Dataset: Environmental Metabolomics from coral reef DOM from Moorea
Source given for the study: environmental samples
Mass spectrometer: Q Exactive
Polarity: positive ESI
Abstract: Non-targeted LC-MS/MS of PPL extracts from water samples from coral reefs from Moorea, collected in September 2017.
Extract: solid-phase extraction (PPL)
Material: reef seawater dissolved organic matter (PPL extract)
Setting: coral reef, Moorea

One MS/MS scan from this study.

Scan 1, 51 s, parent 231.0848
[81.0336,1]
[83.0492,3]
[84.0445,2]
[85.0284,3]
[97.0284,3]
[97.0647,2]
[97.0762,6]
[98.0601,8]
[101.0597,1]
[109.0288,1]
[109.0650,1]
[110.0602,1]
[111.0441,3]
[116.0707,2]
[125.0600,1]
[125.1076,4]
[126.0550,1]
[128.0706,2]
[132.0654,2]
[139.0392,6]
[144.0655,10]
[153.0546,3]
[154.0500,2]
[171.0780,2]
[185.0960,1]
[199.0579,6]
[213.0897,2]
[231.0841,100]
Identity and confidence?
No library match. No confident formula. Small ions: 154.0500 C7H8NO3+, 153.0546 C8H9O3+, 139.0392 C7H7O3+, 128.0706 C6H10NO2+, 126.0550 C6H8NO2+, 125.0600 C7H9O2+, 111.0441 C6H7O2+, 110.0602 C6H8NO+, 109.0650 C7H9O+, 109.0288 C6H5O2+, 101.0597 C5H9O2+, 98.0601 C5H8NO+, 97.0762 C5H9N2+, 97.0647 C6H9O+, 97.0284 C5H5O2+, 85.0284 C4H5O2+, 84.0445 C4H6NO+, 83.0492 C5H7O+, 81.0336 C5H5O+.
